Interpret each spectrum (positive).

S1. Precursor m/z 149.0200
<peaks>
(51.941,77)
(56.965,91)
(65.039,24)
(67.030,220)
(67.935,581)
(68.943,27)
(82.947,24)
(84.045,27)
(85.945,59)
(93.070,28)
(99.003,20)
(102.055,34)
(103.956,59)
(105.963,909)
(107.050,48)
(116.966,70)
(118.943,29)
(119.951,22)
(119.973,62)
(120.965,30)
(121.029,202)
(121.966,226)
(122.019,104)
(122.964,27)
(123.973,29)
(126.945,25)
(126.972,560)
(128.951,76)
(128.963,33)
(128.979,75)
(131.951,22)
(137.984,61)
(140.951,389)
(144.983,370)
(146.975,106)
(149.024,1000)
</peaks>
Likely inorganic or metal-containing ion. (p = 0.80). Elutes at 8.9 min.

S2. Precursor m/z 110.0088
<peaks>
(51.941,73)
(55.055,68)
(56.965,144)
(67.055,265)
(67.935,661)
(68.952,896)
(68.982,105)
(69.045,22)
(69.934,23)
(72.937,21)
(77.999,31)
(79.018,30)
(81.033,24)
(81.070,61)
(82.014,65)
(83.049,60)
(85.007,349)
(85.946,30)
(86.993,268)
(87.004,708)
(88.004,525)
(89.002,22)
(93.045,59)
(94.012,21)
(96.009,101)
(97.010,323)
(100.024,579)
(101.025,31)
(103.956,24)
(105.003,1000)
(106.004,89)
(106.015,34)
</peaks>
Likely magnesium adduct ion: MgC3H4NO2+. This scan alone may not settle the call. (p = 0.94). Elutes at 8.8 min.

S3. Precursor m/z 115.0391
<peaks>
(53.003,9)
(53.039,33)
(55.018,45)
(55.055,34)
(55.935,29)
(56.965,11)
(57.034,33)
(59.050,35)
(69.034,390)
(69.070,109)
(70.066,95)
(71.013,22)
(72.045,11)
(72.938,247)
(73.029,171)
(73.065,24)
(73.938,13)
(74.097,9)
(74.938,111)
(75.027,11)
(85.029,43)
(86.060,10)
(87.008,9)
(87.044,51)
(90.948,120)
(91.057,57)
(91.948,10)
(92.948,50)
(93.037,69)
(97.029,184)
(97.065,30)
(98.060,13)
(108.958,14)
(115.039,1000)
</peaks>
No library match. No confident formula. Neutral losses: H2O to 97.029, CO to 87.044, C2H2O to 73.029, CH2O2 to 69.034. By mass alone: 97.029 C5H5O2+, 87.044 C4H7O2+, 85.029 C4H5O2+, 73.029 C3H5O2+, 71.013 C3H3O2+, 69.034 C4H5O+, 59.050 C3H7O+, 57.034 C3H5O+, 55.055 C4H7+, 55.018 C3H3O+, 53.039 C4H5+. Elutes at 8.7 min.

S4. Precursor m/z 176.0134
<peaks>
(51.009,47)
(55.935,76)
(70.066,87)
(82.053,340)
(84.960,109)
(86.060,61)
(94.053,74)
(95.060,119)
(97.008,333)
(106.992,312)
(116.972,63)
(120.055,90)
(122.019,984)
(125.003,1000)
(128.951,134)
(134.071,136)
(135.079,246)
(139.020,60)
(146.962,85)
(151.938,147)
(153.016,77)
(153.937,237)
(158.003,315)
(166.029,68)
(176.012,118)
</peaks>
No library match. No confident formula. Neutral losses: H2O to 158.003. Elutes at 9.0 min.

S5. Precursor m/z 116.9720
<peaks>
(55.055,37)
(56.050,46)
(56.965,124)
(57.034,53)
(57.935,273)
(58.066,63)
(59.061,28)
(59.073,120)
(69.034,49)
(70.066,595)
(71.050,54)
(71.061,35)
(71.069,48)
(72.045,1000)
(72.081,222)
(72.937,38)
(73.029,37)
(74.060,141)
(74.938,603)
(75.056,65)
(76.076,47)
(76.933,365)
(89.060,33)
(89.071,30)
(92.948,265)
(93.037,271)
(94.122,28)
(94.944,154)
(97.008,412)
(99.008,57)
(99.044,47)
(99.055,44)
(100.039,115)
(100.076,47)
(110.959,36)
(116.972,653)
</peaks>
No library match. No confident formula. Elutes at 8.8 min.

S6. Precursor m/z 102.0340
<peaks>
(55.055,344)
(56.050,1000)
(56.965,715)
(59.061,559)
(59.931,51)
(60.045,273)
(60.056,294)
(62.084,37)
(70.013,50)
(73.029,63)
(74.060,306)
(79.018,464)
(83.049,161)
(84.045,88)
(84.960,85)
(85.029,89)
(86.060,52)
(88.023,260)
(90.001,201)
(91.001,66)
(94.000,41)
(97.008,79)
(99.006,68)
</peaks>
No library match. No confident formula. Elutes at 8.6 min.

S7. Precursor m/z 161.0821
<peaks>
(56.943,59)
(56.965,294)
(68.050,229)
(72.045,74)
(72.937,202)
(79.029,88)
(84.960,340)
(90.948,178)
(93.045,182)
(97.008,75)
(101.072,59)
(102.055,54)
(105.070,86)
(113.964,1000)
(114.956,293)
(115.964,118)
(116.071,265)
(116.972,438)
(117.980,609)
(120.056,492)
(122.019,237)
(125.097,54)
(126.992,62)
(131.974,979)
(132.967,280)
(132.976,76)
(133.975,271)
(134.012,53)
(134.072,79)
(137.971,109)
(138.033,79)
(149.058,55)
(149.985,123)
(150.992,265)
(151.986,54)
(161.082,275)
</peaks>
Best ion formula, uncertain: C8H9N4+. The call may need more than this one scan. Much of the strong signal is not assigned to this ion. Elutes at 8.9 min.

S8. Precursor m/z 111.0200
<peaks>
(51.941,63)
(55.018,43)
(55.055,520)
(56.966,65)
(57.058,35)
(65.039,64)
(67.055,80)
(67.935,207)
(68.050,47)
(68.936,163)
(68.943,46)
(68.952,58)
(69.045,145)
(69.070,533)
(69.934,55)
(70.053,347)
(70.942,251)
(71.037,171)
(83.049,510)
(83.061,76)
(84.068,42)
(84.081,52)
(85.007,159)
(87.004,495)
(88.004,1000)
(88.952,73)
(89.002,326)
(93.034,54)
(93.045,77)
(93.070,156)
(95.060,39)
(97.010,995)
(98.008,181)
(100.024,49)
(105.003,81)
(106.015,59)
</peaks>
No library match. No confident formula. Elutes at 8.8 min.

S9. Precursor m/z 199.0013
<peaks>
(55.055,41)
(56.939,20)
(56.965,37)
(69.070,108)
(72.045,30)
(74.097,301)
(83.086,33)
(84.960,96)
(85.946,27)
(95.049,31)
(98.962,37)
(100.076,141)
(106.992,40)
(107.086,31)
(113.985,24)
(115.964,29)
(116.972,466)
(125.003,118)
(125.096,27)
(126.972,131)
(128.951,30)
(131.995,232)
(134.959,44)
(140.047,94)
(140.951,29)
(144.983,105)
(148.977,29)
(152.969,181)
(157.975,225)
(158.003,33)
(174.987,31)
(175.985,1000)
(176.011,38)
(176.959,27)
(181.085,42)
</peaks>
Likely inorganic or metal-containing ion. (p = 0.80). Elutes at 8.9 min.

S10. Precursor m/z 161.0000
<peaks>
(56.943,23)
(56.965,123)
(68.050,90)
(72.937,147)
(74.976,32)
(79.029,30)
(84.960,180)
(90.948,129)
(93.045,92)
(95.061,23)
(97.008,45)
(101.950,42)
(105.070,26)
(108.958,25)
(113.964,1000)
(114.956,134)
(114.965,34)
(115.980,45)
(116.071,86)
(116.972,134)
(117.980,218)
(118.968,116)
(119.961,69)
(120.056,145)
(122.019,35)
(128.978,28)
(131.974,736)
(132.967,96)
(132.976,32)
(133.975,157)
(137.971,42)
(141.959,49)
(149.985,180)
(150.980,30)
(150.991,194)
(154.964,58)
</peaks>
Likely inorganic or metal-containing ion. (p = 0.65). Elutes at 8.9 min.

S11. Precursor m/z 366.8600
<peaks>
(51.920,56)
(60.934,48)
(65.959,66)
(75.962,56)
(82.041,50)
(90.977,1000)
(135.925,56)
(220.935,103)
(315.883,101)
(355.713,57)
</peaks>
Likely inorganic or metal-containing ion. (p = 0.80). Elutes at 8.1 min.

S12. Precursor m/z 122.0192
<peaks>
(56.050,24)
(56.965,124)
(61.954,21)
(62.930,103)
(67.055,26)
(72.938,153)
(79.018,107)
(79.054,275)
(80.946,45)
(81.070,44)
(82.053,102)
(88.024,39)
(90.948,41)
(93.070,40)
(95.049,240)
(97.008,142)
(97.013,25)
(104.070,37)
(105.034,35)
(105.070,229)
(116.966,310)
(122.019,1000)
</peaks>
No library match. No confident formula. Elutes at 9.0 min.

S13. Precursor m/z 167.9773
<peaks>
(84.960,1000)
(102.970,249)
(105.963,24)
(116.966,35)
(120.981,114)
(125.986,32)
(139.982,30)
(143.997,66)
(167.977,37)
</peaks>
Likely inorganic or metal-containing ion. (p = 0.80). Elutes at 8.5 min.

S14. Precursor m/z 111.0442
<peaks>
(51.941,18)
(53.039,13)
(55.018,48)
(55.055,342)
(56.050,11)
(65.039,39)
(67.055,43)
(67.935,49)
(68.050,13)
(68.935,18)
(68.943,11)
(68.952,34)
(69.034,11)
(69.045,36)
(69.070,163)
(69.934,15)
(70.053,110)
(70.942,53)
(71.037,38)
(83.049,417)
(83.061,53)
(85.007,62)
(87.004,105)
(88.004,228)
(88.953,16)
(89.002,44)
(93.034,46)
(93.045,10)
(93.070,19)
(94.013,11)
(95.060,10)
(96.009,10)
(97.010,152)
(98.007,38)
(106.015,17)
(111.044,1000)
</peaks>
Composition C6H7O2+; not identified further. Elutes at 8.7 min.

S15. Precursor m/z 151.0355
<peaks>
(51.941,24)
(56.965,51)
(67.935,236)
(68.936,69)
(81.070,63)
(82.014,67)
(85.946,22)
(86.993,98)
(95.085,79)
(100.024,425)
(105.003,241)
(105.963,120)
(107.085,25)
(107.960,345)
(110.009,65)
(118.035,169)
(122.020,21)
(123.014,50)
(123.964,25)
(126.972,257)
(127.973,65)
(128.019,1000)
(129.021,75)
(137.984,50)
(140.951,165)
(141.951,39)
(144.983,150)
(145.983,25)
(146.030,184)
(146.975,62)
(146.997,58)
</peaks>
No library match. No confident formula. Elutes at 8.9 min.

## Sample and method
Acquired on: Q Exactive
Method: C18 positive ESI, Q Exactive
Run type: blank
Project: Amerindians UrbanizationGradient
Tags: feces, urine, skin, urban
